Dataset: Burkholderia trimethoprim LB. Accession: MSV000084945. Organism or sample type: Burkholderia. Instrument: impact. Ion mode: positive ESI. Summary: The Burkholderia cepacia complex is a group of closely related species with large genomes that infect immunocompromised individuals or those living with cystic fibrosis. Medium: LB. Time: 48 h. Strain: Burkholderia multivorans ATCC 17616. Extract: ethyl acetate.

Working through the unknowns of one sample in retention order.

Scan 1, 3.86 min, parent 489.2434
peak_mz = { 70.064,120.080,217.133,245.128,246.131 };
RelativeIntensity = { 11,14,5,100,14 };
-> The ion at 245.128 would be the monomer if this is a proton-bound dimer. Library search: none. Formula: undetermined. Fragments with one fitting formula: 120.080 C8H10N+, 70.064 C4H8N+.

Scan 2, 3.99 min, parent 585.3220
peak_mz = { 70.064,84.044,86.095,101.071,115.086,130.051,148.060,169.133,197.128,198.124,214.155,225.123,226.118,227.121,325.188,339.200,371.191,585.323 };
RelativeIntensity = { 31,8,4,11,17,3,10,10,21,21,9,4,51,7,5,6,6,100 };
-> Tentatively CC(C)CC(NC(=O)C(CCC(N)=O)NC(=O)C1CCCN1C(=O)C(N)C(C)C)C(=O)NC(CCC(=O)O)C(=O)O or a related isomer (C26H44N6O9, [M+H]+). Class: Polypeptides. Confidence 0.52.
Assigned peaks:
  m/z 70.064 C4H8N+
  m/z 84.044 C4H6NO+
  m/z 86.095 C5H12N+
  m/z 101.071 C4H9N2O+
  m/z 115.086 C5H11N2O+
  m/z 169.133 C9H17N2O+
  m/z 197.128 C10H17N2O2+
  m/z 225.123 C11H17N2O3+
  m/z 325.188 C17H27NO5+•
  m/z 371.191 C16H27N4O6+
  m/z 585.323 C26H45N6O9+ (precursor)
Ranked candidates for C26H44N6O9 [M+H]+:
  CC(C)CC(NC(=O)C(CCC(N)=O)NC(=O)C1CCCN1C(=O)C(N)C(C)C)C(=O)NC(CCC(=O)O)C(=O)O, p=13%
  none of these, p=87%

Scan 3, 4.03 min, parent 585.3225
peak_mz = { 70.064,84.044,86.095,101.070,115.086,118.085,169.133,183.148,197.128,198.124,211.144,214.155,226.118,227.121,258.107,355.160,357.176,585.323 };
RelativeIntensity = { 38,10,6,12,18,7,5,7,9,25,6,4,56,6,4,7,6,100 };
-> Tentatively CC(C)CC(NC(=O)C(CCC(N)=O)NC(=O)C1CCCN1C(=O)C(N)C(C)C)C(=O)NC(CCC(=O)O)C(=O)O or a related isomer (C26H44N6O9, [M+H]+). Class: Polypeptides. Confidence 0.52.
Assigned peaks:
  m/z 70.064 C4H8N+
  m/z 84.044 C4H6NO+
  m/z 86.095 C5H12N+
  m/z 101.070 C4H9N2O+
  m/z 115.086 C5H11N2O+
  m/z 118.085 C5H12NO2+
  m/z 169.133 C9H17N2O+
  m/z 183.148 C10H19N2O+
  m/z 197.128 C10H17N2O2+
  m/z 211.144 C11H19N2O2+
  m/z 258.107 C10H16N3O5+
  m/z 355.160 C15H23N4O6+
  m/z 585.323 C26H45N6O9+ (precursor)
Ranked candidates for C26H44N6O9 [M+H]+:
  CC(C)CC(NC(=O)C(CCC(N)=O)NC(=O)C1CCCN1C(=O)C(N)C(C)C)C(=O)NC(CCC(=O)O)C(=O)O, p=11%
  none of these, p=89%

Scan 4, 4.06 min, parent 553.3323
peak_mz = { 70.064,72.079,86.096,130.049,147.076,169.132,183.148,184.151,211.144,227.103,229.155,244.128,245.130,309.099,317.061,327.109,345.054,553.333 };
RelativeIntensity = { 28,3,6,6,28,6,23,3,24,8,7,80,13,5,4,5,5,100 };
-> Tentatively CC(C)CC(N)C(=O)N1CCCC1C(=O)NC(C(=O)N1CCCC1C(=O)NC(CCC(N)=O)C(=O)O)C(C)C or a related isomer (C26H44N6O7, [M+H]+). Confidence 0.53.
Assigned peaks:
  m/z 70.064 C4H8N+
  m/z 72.079 C4H10N+
  m/z 86.096 C5H12N+
  m/z 130.049 C5H8NO3+
  m/z 147.076 C5H11N2O3+
  m/z 169.132 C9H17N2O+
  m/z 183.148 C10H19N2O+
  m/z 227.103 C11H11N6+
  m/z 244.128 C10H18N3O4+
  m/z 553.333 C26H45N6O7+ (precursor)
Ranked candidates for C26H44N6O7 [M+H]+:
  CC(C)CC(N)C(=O)N1CCCC1C(=O)NC(C(=O)N1CCCC1C(=O)NC(CCC(N)=O)C(=O)O)C(C)C, p=53%
  none of these, p=47%

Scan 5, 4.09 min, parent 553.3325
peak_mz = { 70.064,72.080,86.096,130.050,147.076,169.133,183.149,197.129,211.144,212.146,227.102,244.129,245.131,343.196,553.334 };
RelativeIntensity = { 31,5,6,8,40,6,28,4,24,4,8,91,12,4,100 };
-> Tentatively CC(C)CC(N)C(=O)N1CCCC1C(=O)NC(C(=O)N1CCCC1C(=O)NC(CCC(N)=O)C(=O)O)C(C)C or a related isomer (C26H44N6O7, [M+H]+). Confidence 0.54.
Assigned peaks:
  m/z 70.064 C4H8N+
  m/z 72.080 C4H10N+
  m/z 86.096 C5H12N+
  m/z 130.050 C5H8NO3+
  m/z 147.076 C5H11N2O3+
  m/z 169.133 C9H17N2O+
  m/z 183.149 C10H19N2O+
  m/z 211.144 C11H19N2O2+
  m/z 343.196 C15H27N4O5+
  m/z 553.334 C26H45N6O7+ (precursor)
Ranked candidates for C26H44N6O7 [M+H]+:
  CC(C)CC(N)C(=O)N1CCCC1C(=O)NC(C(=O)N1CCCC1C(=O)NC(CCC(N)=O)C(=O)O)C(C)C, p=54%
  none of these, p=46%

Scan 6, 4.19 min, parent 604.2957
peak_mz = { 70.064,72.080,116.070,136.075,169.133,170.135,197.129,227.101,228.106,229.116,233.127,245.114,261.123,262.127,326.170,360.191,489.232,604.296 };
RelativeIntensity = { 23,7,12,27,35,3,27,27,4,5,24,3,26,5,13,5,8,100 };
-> [M+H]+ of C29H41N5O9; probably beta-casochemotide-1, CC(C)C(NC(=O)C1CCCN1C(=O)C(N)Cc1ccc(O)cc1)C(=O)NC(CCC(=O)O)C(=O)N1CCCC1C(=O)O or a near isomer. Class: Polypeptides. Confidence 0.75.
Assigned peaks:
  m/z 70.064 C4H8N+
  m/z 72.080 C4H10N+
  m/z 116.070 C5H10NO2+
  m/z 136.075 C8H10NO+
  m/z 169.133 C9H17N2O+
  m/z 227.101 C10H15N2O4+
  m/z 229.116 C10H17N2O4+
  m/z 233.127 C13H17N2O2+
  m/z 261.123 C14H17N2O3+
  m/z 326.170 C15H24N3O5+
  m/z 489.232 C24H33N4O7+
  m/z 604.296 C29H42N5O9+ (precursor)
Ranked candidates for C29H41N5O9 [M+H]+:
  beta-casochemotide-1, CC(C)C(NC(=O)C1CCCN1C(=O)C(N)Cc1ccc(O)cc1)C(=O)NC(CCC(=O)O)C(=O)N1CCCC1C(=O)O, p=75%
  none of these, p=25%

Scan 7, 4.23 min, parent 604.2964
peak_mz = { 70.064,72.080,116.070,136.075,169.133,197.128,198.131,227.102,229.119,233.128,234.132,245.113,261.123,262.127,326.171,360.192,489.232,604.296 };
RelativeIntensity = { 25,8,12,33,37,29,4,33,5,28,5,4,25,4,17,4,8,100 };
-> [M+H]+ of C29H41N5O9; probably beta-casochemotide-1, CC(C)C(NC(=O)C1CCCN1C(=O)C(N)Cc1ccc(O)cc1)C(=O)NC(CCC(=O)O)C(=O)N1CCCC1C(=O)O or a near isomer. Class: Polypeptides. Confidence 0.75.
Assigned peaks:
  m/z 70.064 C4H8N+
  m/z 72.080 C4H10N+
  m/z 116.070 C5H10NO2+
  m/z 136.075 C8H10NO+
  m/z 169.133 C9H17N2O+
  m/z 197.128 C10H17N2O2+
  m/z 227.102 C10H15N2O4+
  m/z 229.119 C13H15N3O+•
  m/z 233.128 C13H17N2O2+
  m/z 261.123 C14H17N2O3+
  m/z 489.232 C24H33N4O7+
  m/z 604.296 C29H42N5O9+ (precursor)
Ranked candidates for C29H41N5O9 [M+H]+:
  beta-casochemotide-1, CC(C)C(NC(=O)C1CCCN1C(=O)C(N)Cc1ccc(O)cc1)C(=O)NC(CCC(=O)O)C(=O)N1CCCC1C(=O)O, p=75%
  none of these, p=25%

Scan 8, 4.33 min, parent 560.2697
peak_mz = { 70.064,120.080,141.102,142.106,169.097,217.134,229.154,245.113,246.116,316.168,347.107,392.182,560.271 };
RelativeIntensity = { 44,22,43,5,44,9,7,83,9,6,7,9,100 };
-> [M+H]+ of C27H37N5O8; probably CC(N)C(=O)N1CCCC1C(=O)NC(Cc1ccccc1)C(=O)N1CCCC1C(=O)NC(CCC(=O)O)C(=O)O or a near isomer. Class: Polypeptides. Confidence 0.76.
Assigned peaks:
  m/z 70.064 C4H8N+
  m/z 120.080 C8H10N+
  m/z 141.102 C7H13N2O+
  m/z 169.097 C8H13N2O2+
  m/z 245.113 C13H15N3O2+•
  m/z 392.182 C24H26NO4+
  m/z 560.271 C27H38N5O8+ (precursor)
Ranked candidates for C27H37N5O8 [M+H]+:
  CC(N)C(=O)N1CCCC1C(=O)NC(Cc1ccccc1)C(=O)N1CCCC1C(=O)NC(CCC(=O)O)C(=O)O, p=76%
  none of these, p=24%

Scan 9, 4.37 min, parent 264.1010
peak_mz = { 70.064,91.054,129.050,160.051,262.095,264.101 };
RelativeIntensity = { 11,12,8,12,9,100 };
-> Tentative composition C17H14NO2+. This scan alone may not settle the call.

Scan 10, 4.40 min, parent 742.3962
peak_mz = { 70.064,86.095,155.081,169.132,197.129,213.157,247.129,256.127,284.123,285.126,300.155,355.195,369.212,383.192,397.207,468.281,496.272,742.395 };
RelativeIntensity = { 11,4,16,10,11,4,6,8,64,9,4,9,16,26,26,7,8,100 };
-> Tentatively CCC(C)C(NC(=O)C(CCC(=O)O)NC(=O)CNC(=O)C1CCCN1C(=O)C(N)C(C)C)C(=O)NC(C(=O)NC(CCC(=O)O)C(=O)O)C(C)C or a related isomer (C33H55N7O12, [M+H]+). Confidence 0.51.
Assigned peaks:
  m/z 70.064 C4H8N+
  m/z 86.095 C5H12N+
  m/z 155.081 C7H11N2O2+
  m/z 169.132 C9H17N2O+
  m/z 247.129 C11H15N6O+
  m/z 256.127 C11H18N3O4+
  m/z 369.212 C17H29N4O5+
  m/z 742.395 C33H56N7O12+ (precursor)
Ranked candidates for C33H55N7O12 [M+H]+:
  CCC(C)C(NC(=O)C(CCC(=O)O)NC(=O)CNC(=O)C1CCCN1C(=O)C(N)C(C)C)C(=O)NC(C(=O)NC(CCC(=O)O)C(=O)O)C(C)C, p=34%
  none of these, p=66%

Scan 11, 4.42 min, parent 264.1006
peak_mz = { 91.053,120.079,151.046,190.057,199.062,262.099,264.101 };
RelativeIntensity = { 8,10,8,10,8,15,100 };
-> Tentative composition C17H14NO2+. This scan alone may not settle the call.

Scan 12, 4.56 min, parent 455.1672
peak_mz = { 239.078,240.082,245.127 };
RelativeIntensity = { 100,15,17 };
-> Tentative composition C24H24N4NaO4+. Confidence 0.58.
Assigned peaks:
  m/z 239.078 C12H12N2NaO2+
  m/z 245.127 C14H17N2O2+

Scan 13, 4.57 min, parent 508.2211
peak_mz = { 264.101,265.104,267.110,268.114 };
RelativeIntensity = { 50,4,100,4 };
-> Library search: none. Ranked ion formulas (unconfirmed): C26H35N3NaO4S+ (95% of fragment height).

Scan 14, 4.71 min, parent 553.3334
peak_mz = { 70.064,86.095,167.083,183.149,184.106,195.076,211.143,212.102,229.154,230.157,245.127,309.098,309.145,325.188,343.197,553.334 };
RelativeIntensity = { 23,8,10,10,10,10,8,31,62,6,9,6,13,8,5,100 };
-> Likely formula C26H44N6O7 ([M+H]+, ion C26H45N6O7+). Confidence 0.96.
Assigned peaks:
  m/z 70.064 C4H8N+
  m/z 86.095 C5H12N+
  m/z 183.149 C10H19N2O+
  m/z 184.106 C6H12N6O+•
  m/z 195.076 C9H11N2O3+
  m/z 211.143 C11H19N2O2+
  m/z 212.102 C9H14N3O3+
  m/z 245.127 C14H17N2O2+
  m/z 325.188 C17H27NO5+•
  m/z 343.197 C15H27N4O5+
  m/z 553.334 C26H45N6O7+ (precursor)

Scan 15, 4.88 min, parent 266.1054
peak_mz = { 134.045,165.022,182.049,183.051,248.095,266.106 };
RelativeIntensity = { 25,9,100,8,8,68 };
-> [M+H]+ of C11H15N5OS, probably CSc1nc(NCC=C(C)CO)c2[nH]cnc2n1. Class: Imidazopyrimidines. Confidence 0.73.
Assigned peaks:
  m/z 134.045 C5H4N5+
  m/z 165.022 C6H5N4S+ (piece *c1nc(SC)nc2nc[nH]c12)
  m/z 182.049 C6H8N5S+ (piece *Nc1nc(SC)nc2nc[nH]c12)
  m/z 248.095 C11H14N5S+ (H2O lost)
  m/z 266.106 C11H16N5OS+ (precursor)
Ranked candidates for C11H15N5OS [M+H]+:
  CSc1nc(NCC=C(C)CO)c2[nH]cnc2n1, p=73%
  none of these, p=27%

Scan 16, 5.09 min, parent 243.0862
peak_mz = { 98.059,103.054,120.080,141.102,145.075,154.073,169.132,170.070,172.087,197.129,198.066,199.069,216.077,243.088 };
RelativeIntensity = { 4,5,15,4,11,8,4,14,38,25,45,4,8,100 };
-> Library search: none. Formula: undetermined. Neutral losses: CH3NO to 198.066. Fragments with one fitting formula: 170.070 C10H8N3+, 145.075 C9H9N2+, 120.080 C8H10N+, 103.054 C8H7+. Often a marker: 120.080 (phenylalanine immonium); isomers are possible.

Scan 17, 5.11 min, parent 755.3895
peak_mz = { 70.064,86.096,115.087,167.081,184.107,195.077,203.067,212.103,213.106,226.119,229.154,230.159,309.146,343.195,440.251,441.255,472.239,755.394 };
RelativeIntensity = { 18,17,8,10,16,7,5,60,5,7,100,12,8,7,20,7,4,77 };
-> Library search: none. Formula: undetermined. Fragments with one fitting formula: 167.081 C8H11N2O2+, 86.096 C5H12N+. Often a marker: 86.096 (leucine or isoleucine immonium); isomers are possible.

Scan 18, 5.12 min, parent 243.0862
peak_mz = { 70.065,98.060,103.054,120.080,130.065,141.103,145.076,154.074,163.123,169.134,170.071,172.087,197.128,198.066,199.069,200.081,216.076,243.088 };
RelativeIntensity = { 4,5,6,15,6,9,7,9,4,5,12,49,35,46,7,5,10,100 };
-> Composition C12H11N4O2+; not identified further. This scan alone may not settle the call.

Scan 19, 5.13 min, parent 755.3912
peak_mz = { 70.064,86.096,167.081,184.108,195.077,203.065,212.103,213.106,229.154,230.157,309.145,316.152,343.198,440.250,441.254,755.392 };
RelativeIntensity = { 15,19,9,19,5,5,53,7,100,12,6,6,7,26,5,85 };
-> Likely formula C33H54N8O12 ([M+H]+, ion C33H55N8O12+). Confidence 0.96.
Assigned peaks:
  m/z 70.064 C4H8N+
  m/z 86.096 C5H12N+
  m/z 167.081 C8H11N2O2+
  m/z 184.108 C8H14N3O2+
  m/z 203.065 C7H11N2O5+
  m/z 212.103 C11H16O4+•
  m/z 316.152 C18H22NO4+
  m/z 343.198 C16H23N8O+
  m/z 755.392 C33H55N8O12+ (precursor)

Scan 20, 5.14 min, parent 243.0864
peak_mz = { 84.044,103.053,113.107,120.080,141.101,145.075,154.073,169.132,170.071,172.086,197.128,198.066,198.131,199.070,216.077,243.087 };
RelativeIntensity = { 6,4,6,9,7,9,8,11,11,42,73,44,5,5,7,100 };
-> Best structure, with high confidence: lumichrome, Cc1cc2nc3[nH]c(=O)[nH]c(=O)c3nc2cc1C (C12H10N4O2, [M+H]+). Class: Pteridines and derivatives. Confidence 0.95.
Assigned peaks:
  m/z 84.044 C4H6NO+
  m/z 103.053 C8H7+
  m/z 145.075 C9H9N2+ (C3H2N2O2 lost)
  m/z 170.071 C10H8N3+ (C2H3NO2 lost)
  m/z 172.086 C10H10N3+ (C2HNO2 lost)
  m/z 198.066 C11H8N3O+ (CH3NO lost)
  m/z 243.087 C12H11N4O2+ (precursor)
Ranked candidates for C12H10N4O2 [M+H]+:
  lumichrome, Cc1cc2nc3[nH]c(=O)[nH]c(=O)c3nc2cc1C, p=95%
  none of these, p=5%

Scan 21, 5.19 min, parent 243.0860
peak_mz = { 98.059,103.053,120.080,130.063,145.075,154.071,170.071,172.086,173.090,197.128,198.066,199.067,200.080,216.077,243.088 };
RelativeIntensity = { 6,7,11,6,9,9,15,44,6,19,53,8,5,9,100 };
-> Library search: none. Formula: undetermined. Neutral losses: CH3NO to 198.066. Fragments with one fitting formula: 172.086 C10H10N3+, 145.075 C9H9N2+, 120.080 C8H10N+, 103.053 C8H7+. Often a marker: 120.080 (phenylalanine immonium); isomers are possible.

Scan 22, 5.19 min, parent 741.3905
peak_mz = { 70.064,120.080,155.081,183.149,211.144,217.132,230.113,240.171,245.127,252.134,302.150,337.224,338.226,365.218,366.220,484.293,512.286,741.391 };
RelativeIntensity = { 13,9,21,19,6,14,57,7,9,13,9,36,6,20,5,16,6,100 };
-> Likely formula C36H52N8O9 ([M+H]+, ion C36H53N8O9+). Confidence 0.88.
Assigned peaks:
  m/z 70.064 C4H8N+
  m/z 120.080 C8H10N+
  m/z 155.081 C7H11N2O2+
  m/z 183.149 C10H19N2O+
  m/z 217.132 C13H17N2O+
  m/z 230.113 C10H12N7+
  m/z 245.127 C14H17N2O2+
  m/z 252.134 C12H18N3O3+
  m/z 741.391 C36H53N8O9+ (precursor)
Ranked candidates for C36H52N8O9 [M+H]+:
  CCC(C)C(NC(=O)C1CCCN1C(=O)CNC(=O)C1CCCN1C(=O)C(N)Cc1ccccc1)C(=O)N1CCCC1C(=O)NC(CC(N)=O)C(=O)O, p=47%
  none of these, p=53%

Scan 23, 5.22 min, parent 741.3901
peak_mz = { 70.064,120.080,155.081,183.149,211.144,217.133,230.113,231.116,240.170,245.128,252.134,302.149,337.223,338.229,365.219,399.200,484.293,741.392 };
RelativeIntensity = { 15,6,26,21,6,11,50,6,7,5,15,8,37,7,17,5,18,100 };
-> Likely formula C36H52N8O9 ([M+H]+, ion C36H53N8O9+). Confidence 0.87.
Assigned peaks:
  m/z 70.064 C4H8N+
  m/z 120.080 C8H10N+
  m/z 155.081 C7H11N2O2+
  m/z 183.149 C10H19N2O+
  m/z 217.133 C13H17N2O+
  m/z 240.170 C12H22N3O2+
  m/z 245.128 C14H17N2O2+
  m/z 302.149 C16H20N3O3+
  m/z 741.392 C36H53N8O9+ (precursor)
Ranked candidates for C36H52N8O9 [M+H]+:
  CCC(C)C(NC(=O)C1CCCN1C(=O)CNC(=O)C1CCCN1C(=O)C(N)Cc1ccccc1)C(=O)N1CCCC1C(=O)NC(CC(N)=O)C(=O)O, p=47%
  none of these, p=53%

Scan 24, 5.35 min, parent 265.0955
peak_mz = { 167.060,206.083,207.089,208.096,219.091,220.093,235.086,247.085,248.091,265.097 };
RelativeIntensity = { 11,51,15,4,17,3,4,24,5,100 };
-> [M+H]+ of C16H12N2O2, probably Perlolyrine, OCc1ccc(-c2nccc3c2[nH]c2ccccc23)o1. Confidence 0.74.
Assigned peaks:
  m/z 167.060 C11H7N2+ (piece *c1nccc2c1[nH]c1ccccc12)
  m/z 206.083 C14H10N2+•
  m/z 219.091 C15H11N2+ (CH2O2 lost)
  m/z 235.086 C15H11N2O+ (CH2O lost)
  m/z 247.085 C16H11N2O+ (H2O lost)
  m/z 265.097 C16H13N2O2+ (precursor)
Ranked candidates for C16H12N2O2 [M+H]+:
  Perlolyrine, OCc1ccc(-c2nccc3c2[nH]c2ccccc23)o1, p=74%
  none of these, p=26%

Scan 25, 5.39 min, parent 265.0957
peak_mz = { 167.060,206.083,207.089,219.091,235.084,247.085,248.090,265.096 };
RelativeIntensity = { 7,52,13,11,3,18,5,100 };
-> [M+H]+ of C16H12N2O2, probably Perlolyrine, OCc1ccc(-c2nccc3c2[nH]c2ccccc23)o1. Confidence 0.74.
Assigned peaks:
  m/z 167.060 C11H7N2+ (piece *c1nccc2c1[nH]c1ccccc12)
  m/z 206.083 C14H10N2+•
  m/z 219.091 C15H11N2+ (CH2O2 lost)
  m/z 247.085 C16H11N2O+ (H2O lost)
  m/z 265.096 C16H13N2O2+ (precursor)
Ranked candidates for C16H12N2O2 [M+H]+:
  Perlolyrine, OCc1ccc(-c2nccc3c2[nH]c2ccccc23)o1, p=74%
  none of these, p=26%
